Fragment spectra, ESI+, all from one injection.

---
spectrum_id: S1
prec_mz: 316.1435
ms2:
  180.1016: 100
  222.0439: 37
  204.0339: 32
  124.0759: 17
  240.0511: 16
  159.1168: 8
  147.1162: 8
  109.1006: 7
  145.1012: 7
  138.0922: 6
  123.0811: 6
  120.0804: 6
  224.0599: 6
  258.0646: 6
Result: Small ions: 159.1168 C12H15+, 147.1162 C11H15+, 145.1012 C11H13+, 138.0922 C8H12NO+, 123.0811 C8H11O+, 120.0804 C8H10N+. No formula scored well. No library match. RT = 329 s

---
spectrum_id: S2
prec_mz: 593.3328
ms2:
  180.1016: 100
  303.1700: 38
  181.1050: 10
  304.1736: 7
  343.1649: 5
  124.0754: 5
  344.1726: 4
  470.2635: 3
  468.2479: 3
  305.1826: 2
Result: [M+H]+ of C33H44N4O6; best candidate, uncertain: Urobilinogen, CCC1=C(C)C(Cc2[nH]c(Cc3[nH]c(CC4NC(=O)C(C)=C4CC)c(C)c3CCC(=O)O)c(CCC(=O)O)c2C)NC1=O. Likely class: Tetrapyrroles and derivatives. RT = 330 s.
Structure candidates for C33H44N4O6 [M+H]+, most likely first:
  Urobilinogen, CCC1=C(C)C(Cc2[nH]c(Cc3[nH]c(CC4NC(=O)C(C)=C4CC)c(C)c3CCC(=O)O)c(CCC(=O)O)c2C)NC1=O, p=0.65
  CCC1=C(C)C(Cc2[nH]c(Cc3[nH]c(CC4NC(=O)C(CC)=C4C)c(C)c3CCC(=O)O)c(CCC(=O)O)c2C)NC1=O, p=0.06
  other, p=0.29
Peaks:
  124.0754: C7H10NO+
  180.1016: C10H14NO2+
  303.1700: C17H23N2O3+
  343.1649: C19H23N2O4+

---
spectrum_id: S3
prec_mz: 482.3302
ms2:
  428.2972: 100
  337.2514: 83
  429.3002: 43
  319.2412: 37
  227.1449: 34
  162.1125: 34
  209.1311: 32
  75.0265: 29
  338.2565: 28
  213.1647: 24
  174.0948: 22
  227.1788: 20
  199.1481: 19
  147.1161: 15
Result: [M+H]+ of C27H47NO4S; best candidate, uncertain: CSCCNC(=O)CCC(C)C1CCC2C3C(O)CC4CC(O)CCC4(C)C3CC(O)C12C. Likely class: Steroids and steroid derivatives. RT = 333 s.
Structure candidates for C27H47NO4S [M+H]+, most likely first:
  CSCCNC(=O)CCC(C)C1CCC2C3C(O)CC4CC(O)CCC4(C)C3CC(O)C12C, p=0.52
  CSCCNC(=O)CCC(C)C1CCC2C3C(O)C(O)C4CC(O)CCC4(C)C3CCC12C, p=0.09
  other, p=0.39
Peaks:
  75.0265: C3H7S+
  147.1161: C11H15+
  162.1125: C7H16NO3+
  174.0948: C8H16NOS+
  199.1481: C15H19+
  209.1311: C16H17+
  227.1449: C13H23OS+
  227.1788: C17H23+
  319.2412: C24H31+ (loss of C3H17NO4S)
  337.2514: C24H33O+ (loss of C3H15NO3S)
  428.2972: C27H42NOS+ (loss of 3 H2O)

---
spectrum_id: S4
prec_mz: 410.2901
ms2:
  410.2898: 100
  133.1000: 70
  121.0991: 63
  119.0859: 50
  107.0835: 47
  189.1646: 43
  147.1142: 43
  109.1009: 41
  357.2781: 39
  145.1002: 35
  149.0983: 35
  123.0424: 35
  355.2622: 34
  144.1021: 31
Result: Best ion formula, uncertain: C23H40NO5+. RT = 334 s.
Peaks:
  109.1009: C8H13+
  119.0859: C9H11+
  123.0424: C7H7O2+
  133.1000: C10H13+
  144.1021: C7H14NO2+
  145.1002: C11H13+
  189.1646: C14H21+
  410.2898: precursor

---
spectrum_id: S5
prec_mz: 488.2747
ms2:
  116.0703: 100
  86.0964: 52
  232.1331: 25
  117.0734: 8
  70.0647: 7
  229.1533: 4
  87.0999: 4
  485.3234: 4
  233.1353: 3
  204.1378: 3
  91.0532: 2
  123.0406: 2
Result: Ion C26H38N3O6+, likely [M+H]+ of C26H37N3O6; structure open. Likely class: Carboxylic acids and derivatives. RT = 335 s.
Peaks:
  70.0647: C4H8N+
  86.0964: C5H12N+
  116.0703: C5H10NO2+
  229.1533: C11H21N2O3+
  232.1331: C14H18NO2+

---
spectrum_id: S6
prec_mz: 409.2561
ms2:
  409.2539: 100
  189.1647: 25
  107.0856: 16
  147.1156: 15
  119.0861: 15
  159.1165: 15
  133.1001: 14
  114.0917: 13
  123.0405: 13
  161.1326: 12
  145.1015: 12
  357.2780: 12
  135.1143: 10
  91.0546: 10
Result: Best ion formula, uncertain: C23H37O6+. A better scan would help confirm this. RT = 339 s.
Structure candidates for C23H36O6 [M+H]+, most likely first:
  Mevinic acid, CCC(C)C(=O)OC1CCC=C2C=CC(C)C(CCC(O)CC(O)CC(=O)O)C21, p=0.15
  other, p=0.85
Peaks:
  91.0546: C7H7+
  107.0856: C8H11+
  119.0861: C9H11+
  133.1001: C10H13+
  145.1015: C11H13+
  147.1156: C11H15+
  159.1165: C12H15+
  161.1326: C12H17+
  189.1647: C14H21+
  409.2539: precursor

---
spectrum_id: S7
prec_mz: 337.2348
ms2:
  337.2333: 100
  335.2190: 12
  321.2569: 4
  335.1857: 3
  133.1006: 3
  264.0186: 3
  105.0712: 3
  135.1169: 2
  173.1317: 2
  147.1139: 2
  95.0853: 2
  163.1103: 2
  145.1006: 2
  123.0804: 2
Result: Best ion formula, uncertain: C20H33O4+. A better scan would help confirm this. RT = 342 s

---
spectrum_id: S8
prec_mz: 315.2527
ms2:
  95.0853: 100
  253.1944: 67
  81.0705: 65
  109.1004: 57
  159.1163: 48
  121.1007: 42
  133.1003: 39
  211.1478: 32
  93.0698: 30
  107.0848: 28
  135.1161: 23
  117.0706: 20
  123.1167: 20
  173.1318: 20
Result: Ion C18H35O4+, likely [M+H]+ of C18H34O4; structure open. RT = 344 s.
Structure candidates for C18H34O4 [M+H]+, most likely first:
  18-hydroxy-(9,10)-epoxy-octadecanoate, O=C(O)CCCCCCCC1OC1CCCCCCCCO, p=0.11
  other, p=0.89
Peaks:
  81.0705: C6H9+
  93.0698: C7H9+
  95.0853: C7H11+
  107.0848: C8H11+
  109.1004: C8H13+
  117.0706: C9H9+ (loss of C9H26O4)
  121.1007: C9H13+ (loss of C9H22O4)
  123.1167: C9H15+ (loss of C9H20O4)
  133.1003: C10H13+ (loss of C8H22O4)
  135.1161: C10H15+ (loss of C8H20O4)
  159.1163: C12H15+ (loss of C6H20O4)
  173.1318: C13H17+ (loss of C5H18O4)

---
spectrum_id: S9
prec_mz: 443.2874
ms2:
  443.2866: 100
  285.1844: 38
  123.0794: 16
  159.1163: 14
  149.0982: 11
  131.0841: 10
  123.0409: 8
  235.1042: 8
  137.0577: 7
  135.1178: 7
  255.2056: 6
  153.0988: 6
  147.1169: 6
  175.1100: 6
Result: Small ions: 159.1163 C12H15+, 147.1169 C11H15+, 135.1178 C10H15+. No formula scored well. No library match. RT = 345 s

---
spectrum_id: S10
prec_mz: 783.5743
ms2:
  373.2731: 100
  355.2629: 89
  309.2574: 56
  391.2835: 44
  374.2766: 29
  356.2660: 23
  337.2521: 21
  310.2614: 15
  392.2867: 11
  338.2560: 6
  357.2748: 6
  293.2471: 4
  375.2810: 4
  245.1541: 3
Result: Best ion formula, uncertain: C48H79O8+. This spectrum alone may not be enough to confirm it. RT = 347 s.
Structure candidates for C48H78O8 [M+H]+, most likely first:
  CC(CCC(=O)O)C1CCC2C3C(O)CC4CC(OC(=O)CCC(C)C5CCC6C7C(O)CC8CC(O)CCC8(C)C7CC(O)C56C)CCC4(C)C3CCC12C, p=0.17
  CC(CCC(=O)OC1CCC2(C)C(C1)CC(O)C1C2CC(O)C2(C)C(C(C)CCC(=O)O)CCC12)C1CCC2C3CCC4CC(O)CCC4(C)C3CC(O)C12C, p=0.04
  CC(CCC(=O)OC1CCC2(C)C(C1)CC(O)C1C2CC(O)C2(C)C(C(C)CCC(=O)O)CCC12)C1CCC2C3C(O)CC4CC(O)CCC4(C)C3CCC12C, p=0.03
  other, p=0.76
Peaks:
  293.2471: C19H33O2+
  309.2574: C23H33+
  337.2521: C24H33O+
  355.2629: C24H35O2+
  357.2748: C24H37O2+
  373.2731: C24H37O3+
  391.2835: C24H39O4+

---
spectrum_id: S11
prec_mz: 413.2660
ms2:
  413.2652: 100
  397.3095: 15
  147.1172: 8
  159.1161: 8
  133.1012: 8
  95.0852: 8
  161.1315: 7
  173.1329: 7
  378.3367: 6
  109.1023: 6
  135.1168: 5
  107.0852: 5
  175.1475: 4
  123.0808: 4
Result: Composition C24H38NaO4+; not identified further. Likely class: Steroids and steroid derivatives. RT = 348 s.
Peaks:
  95.0852: C7H11+
  107.0852: C8H11+
  109.1023: C8H13+
  123.0808: C8H11O+
  133.1012: C10H13+
  135.1168: C10H15+
  147.1172: C11H15+
  159.1161: C12H15+
  161.1315: C12H17+
  173.1329: C13H17+
  175.1475: C13H19+
  413.2652: precursor

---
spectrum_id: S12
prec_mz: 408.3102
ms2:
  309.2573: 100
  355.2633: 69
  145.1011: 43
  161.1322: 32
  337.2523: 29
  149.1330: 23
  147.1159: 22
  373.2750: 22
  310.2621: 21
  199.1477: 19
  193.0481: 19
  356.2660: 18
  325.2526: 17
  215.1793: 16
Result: [M+NH4]+ of C24H38O4; best candidate, uncertain: 12-Ketolithocholic acid, CC(CCC(=O)O)C1CCC2C3CCC4CC(O)CCC4(C)C3CC(=O)C12C. Likely class: Steroids and steroid derivatives. RT = 349 s.
Structure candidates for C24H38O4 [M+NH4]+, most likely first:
  12-Ketolithocholic acid, CC(CCC(=O)O)C1CCC2C3CCC4CC(O)CCC4(C)C3CC(=O)C12C, p=0.56
  7beta-Hydroxy-12-oxo-5beta-cholan-24-oic Acid, CC(CCC(=O)O)C1CCC2C3C(O)CC4CCCCC4(C)C3CC(=O)C12C, p=0.07
  3a,7k-chenodeoxy-cholic-acid, CC(CCC(=O)O)C1CCC2C3C(=O)CC4CC(O)CCC4(C)C3CCC12C, p=0.06
  other, p=0.31
Peaks:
  145.1011: C11H13+
  147.1159: C11H15+
  149.1330: C11H17+
  161.1322: C12H17+
  193.0481: C10H9O4+
  199.1477: C15H19+
  215.1793: C16H23+ (loss of C8H19NO4)
  309.2573: C23H33+ (loss of CH9NO4)
  325.2526: C23H33O+ (loss of CH9NO3)
  337.2523: C24H33O+ (loss of H9NO3)
  355.2633: C24H35O2+ (loss of 2 H2O + NH3)
  373.2750: C24H37O3+ (loss of H2O + NH3)

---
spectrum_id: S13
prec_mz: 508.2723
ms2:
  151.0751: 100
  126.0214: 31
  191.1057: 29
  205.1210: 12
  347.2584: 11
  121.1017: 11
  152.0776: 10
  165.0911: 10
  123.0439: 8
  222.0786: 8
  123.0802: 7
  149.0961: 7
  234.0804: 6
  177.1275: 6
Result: Ion C27H42NO6S+, likely [M+H]+ of C27H41NO6S; structure open. Likely class: Prenol lipids. RT = 350 s.
Structure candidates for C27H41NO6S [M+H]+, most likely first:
  CC(=CCCC1(C)CCc2cc(O)c(C)c(C)c2O1)CCC=C(C)CCC(=O)NCCS(=O)(=O)O (in silico), p=0.21
  other, p=0.79
Peaks:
  121.1017: C9H13+
  123.0439: C7H7O2+
  123.0802: C8H11O+
  126.0214: C2H8NO3S+
  149.0961: C10H13O+
  151.0751: C9H11O2+
  165.0911: C10H13O2+
  177.1275: C12H17O+
  191.1057: C12H15O2+
  205.1210: C13H17O2+
  222.0786: C8H16NO4S+
  234.0804: C9H16NO4S+

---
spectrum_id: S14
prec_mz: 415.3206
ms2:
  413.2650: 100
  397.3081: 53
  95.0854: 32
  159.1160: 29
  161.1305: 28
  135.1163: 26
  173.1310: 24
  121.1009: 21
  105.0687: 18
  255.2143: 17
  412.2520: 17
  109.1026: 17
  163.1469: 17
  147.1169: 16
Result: Ion C27H43O3+, likely [M+H-2H2O]+ of C27H46O5; structure open. Likely class: Steroids and steroid derivatives. A better scan would help confirm this. RT = 351 s.
Structure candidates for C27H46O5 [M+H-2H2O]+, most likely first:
  1beta,3alpha,7alpha-trihydroxy-5beta-cholestan-26-oic acid, CC(CCCC(C)C1CCC2C3C(O)CC4CC(O)CC(O)C4(C)C3CCC12C)C(=O)O, p=0.27
  CC(CCCC(C)C1CCC2C3C(O)C(O)C4CC(O)CCC4(C)C3CCC12C)C(=O)O, p=0.22
  CC(CCCC(C)C1CCC2C3CC(O)C4(O)CC(O)CCC4(C)C3CCC12C)C(=O)O, p=0.04
  CC(CCCC(C)C1CC(O)C2C3C(O)CC4CC(O)CCC4(C)C3CCC12C)C(=O)O, p=0.03
  other, p=0.44
Peaks:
  95.0854: C7H11+
  105.0687: C8H9+
  121.1009: C9H13+
  135.1163: C10H15+
  147.1169: C11H15+
  159.1160: C12H15+
  163.1469: C12H19+
  173.1310: C13H17+
  397.3081: C27H41O2+ (loss of H2O)

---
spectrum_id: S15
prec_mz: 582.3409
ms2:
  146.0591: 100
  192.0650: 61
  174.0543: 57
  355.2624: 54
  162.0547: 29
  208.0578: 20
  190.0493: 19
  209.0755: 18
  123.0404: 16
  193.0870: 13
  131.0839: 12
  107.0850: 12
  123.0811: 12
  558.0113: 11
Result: Small ions: 123.0811 C8H11O+, 107.0850 C8H11+. No formula scored well. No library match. RT = 352 s

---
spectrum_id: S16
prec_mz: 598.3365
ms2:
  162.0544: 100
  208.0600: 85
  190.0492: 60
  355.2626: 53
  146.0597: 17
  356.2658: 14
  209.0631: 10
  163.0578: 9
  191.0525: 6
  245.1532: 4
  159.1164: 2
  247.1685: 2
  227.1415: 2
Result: No formula scored well. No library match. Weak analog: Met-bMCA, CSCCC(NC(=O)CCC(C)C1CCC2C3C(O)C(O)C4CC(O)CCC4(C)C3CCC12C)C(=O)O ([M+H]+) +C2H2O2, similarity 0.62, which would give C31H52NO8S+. RT = 355 s

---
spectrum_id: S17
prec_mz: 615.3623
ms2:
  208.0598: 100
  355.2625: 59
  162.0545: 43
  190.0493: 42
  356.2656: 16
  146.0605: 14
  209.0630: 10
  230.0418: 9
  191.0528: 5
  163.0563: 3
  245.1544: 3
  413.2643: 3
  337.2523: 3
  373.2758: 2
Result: Best ion formula, uncertain: C34H51N2O8+. Likely class: Steroids and steroid derivatives. RT = 355 s.
Peaks:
  146.0605: C9H8NO+
  162.0545: C9H8NO2+
  190.0493: C10H8NO3+
  208.0598: C10H10NO4+
  355.2625: C24H35O2+

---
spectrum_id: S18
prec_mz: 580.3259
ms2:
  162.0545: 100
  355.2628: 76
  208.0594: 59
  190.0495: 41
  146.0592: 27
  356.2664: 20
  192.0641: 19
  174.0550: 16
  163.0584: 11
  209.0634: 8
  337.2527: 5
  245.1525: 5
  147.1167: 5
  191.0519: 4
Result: Ranked ion formulas (unconfirmed): C29H51NNaO7S+ (97% of fragment height). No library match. RT = 356 s

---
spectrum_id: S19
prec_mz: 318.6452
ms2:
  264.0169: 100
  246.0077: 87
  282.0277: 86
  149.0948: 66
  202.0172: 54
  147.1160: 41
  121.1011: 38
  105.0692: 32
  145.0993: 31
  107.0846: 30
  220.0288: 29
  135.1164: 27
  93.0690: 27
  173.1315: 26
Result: No formula scored well. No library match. RT = 357 s

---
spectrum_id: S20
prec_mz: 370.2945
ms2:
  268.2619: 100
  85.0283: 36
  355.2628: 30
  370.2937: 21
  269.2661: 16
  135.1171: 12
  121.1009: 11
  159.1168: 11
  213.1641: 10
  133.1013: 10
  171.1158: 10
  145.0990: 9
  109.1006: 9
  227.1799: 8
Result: Best ion formula, uncertain: C21H40NO4+. RT = 357 s.
Peaks:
  85.0283: C4H5O2+
  109.1006: C8H13+
  121.1009: C9H13+
  133.1013: C10H13+
  135.1171: C10H15+
  159.1168: C12H15+
  171.1158: C13H15+ (loss of C8H25NO4)
  268.2619: C17H34NO+ (loss of C4H6O3)
  370.2937: precursor

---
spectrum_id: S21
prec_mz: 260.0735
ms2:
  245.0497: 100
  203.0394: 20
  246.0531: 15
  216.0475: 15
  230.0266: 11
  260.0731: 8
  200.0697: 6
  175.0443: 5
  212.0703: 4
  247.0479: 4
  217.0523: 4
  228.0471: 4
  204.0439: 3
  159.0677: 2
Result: Ion C14H14NO2S+, likely [M+H]+ of C14H13NO2S; structure open. RT = 358 s.
Peaks:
  200.0697: C12H10NO2+ (loss of C2H4S)
  212.0703: C13H10NO2+ (loss of CH4S)
  216.0475: C12H10NOS+ (loss of C2H4O)
  230.0266: C12H8NO2S+ (loss of C2H6)
  260.0731: precursor

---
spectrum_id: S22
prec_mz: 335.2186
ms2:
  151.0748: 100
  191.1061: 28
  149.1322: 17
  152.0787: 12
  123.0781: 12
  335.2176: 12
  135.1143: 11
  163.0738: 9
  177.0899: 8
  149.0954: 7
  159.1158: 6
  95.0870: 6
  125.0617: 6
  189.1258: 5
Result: Best ion formula, uncertain: C20H31O4+. A better scan would help confirm this. RT = 359 s.
Peaks:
  149.0954: C10H13O+ (loss of C10H18O3)
  149.1322: C11H17+ (loss of C9H14O4)
  151.0748: C9H11O2+ (loss of C11H20O2)
  159.1158: C12H15+ (loss of C8H16O4)
  163.0738: C10H11O2+ (loss of C10H20O2)
  177.0899: C11H13O2+ (loss of C9H18O2)
  189.1258: C13H17O+ (loss of C7H14O3)
  191.1061: C12H15O2+ (loss of C8H16O2)
  335.2176: precursor

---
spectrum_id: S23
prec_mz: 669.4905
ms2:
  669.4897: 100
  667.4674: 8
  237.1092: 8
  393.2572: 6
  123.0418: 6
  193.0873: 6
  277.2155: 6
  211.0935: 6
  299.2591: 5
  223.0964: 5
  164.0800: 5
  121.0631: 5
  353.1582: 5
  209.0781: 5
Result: Best ion formula, uncertain: C36H70NaO9+. Another ion of the same compound would help confirm this. RT = 370 s.
Peaks:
  123.0418: C5H8NaO2+
  209.0781: C9H14NaO4+
  211.0935: C9H16NaO4+
  223.0964: C12H15O4+
  237.1092: C11H18NaO4+
  299.2591: C18H35O3+
  393.2572: C21H38NaO5+
  669.4897: precursor

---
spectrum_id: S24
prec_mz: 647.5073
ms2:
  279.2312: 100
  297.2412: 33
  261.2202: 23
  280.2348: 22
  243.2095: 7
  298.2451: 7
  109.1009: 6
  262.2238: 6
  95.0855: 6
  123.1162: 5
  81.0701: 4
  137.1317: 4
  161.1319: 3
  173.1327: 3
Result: Best ion formula, uncertain: C36H71O9+. RT = 372 s.
Peaks:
  81.0701: C6H9+
  95.0855: C7H11+
  109.1009: C8H13+
  123.1162: C9H15+
  243.2095: C18H27+
  261.2202: C18H29O+
  279.2312: C18H31O2+
  297.2412: C18H33O3+

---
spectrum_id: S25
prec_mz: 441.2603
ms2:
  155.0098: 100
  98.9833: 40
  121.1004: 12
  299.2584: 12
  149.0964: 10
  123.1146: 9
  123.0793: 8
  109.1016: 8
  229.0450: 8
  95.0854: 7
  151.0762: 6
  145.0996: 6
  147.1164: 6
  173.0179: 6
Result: Ion C20H42O8P+, likely [M+H]+ of C20H41O8P; structure open. Likely class: Glycerophospholipids. RT = 377 s.
Peaks:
  95.0854: C7H11+
  98.9833: H4O4P+
  109.1016: C8H13+
  121.1004: C9H13+
  123.0793: C8H11O+
  145.0996: C11H13+
  147.1164: C11H15+
  149.0964: C10H13O+
  151.0762: C9H11O2+
  155.0098: C3H8O5P+
  229.0450: C6H14O7P+
  299.2584: C18H35O3+ (loss of C2H7O5P)

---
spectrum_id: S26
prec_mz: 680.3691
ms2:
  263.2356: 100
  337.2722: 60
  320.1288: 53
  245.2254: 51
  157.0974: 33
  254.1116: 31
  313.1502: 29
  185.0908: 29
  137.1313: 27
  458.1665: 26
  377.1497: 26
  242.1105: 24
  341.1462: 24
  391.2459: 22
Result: No formula scored well. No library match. RT = 378 s

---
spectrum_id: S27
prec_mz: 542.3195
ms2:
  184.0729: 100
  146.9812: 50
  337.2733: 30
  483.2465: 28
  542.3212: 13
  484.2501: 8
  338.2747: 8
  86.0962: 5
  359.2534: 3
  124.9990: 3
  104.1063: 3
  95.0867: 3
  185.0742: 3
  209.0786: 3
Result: Best ion formula, uncertain: C26H50NNaO7P+. RT = 381 s.
Peaks:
  86.0962: C5H12N+
  146.9812: C2H5NaO4P+
  483.2465: C23H41NaO7P+ (loss of C3H9N)
  542.3212: precursor

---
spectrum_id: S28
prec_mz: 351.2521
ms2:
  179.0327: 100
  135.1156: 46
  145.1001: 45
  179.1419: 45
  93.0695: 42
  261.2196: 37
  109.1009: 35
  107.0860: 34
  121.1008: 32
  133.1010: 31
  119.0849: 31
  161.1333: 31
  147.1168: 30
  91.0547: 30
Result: Best ion formula, uncertain: C21H35O4+. Another ion of the same compound would help confirm this. RT = 382 s.
Peaks:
  91.0547: C7H7+
  93.0695: C7H9+
  107.0860: C8H11+
  109.1009: C8H13+
  119.0849: C9H11+
  121.1008: C9H13+
  133.1010: C10H13+
  135.1156: C10H15+
  145.1001: C11H13+
  147.1168: C11H15+
  161.1333: C12H17+ (loss of C9H18O4)
  179.1419: C12H19O+ (loss of C9H16O3)
  261.2196: C18H29O+ (loss of C3H6O3)

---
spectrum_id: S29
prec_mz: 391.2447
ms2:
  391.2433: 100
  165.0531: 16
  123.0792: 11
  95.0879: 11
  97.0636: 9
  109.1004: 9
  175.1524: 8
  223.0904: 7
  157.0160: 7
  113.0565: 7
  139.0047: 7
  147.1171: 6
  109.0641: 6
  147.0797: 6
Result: Ion C21H36NaO5+, likely [M+Na]+ of C21H36O5; structure open. Likely class: Prenol lipids. A better scan would help confirm this. RT = 384 s.
Structure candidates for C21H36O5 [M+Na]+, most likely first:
  Beta-Cortol, CC12CCC(O)CC1CCC1C2C(O)CC2(C)C1CCC2(O)C(O)CO, p=0.12
  COC(=O)C=C(C)CCC1(O)C(C)CCC2C(C)(C)C(O)C(O)CC21C, p=0.04
  other, p=0.84
Peaks:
  97.0636: C6H9O+
  109.0641: C7H9O+
  109.1004: C8H13+
  113.0565: C4H10NaO2+
  123.0792: C8H11O+
  147.0797: C10H11O+
  147.1171: C11H15+
  391.2433: precursor

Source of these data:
Organism: Mus musculus
Mass spectrometer: maXis
Preparation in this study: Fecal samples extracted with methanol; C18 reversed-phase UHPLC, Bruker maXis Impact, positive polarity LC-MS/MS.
Extract: methanol
Material: feces
Method: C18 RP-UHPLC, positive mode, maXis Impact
Data set: SEED Mouse Fecal
Accession: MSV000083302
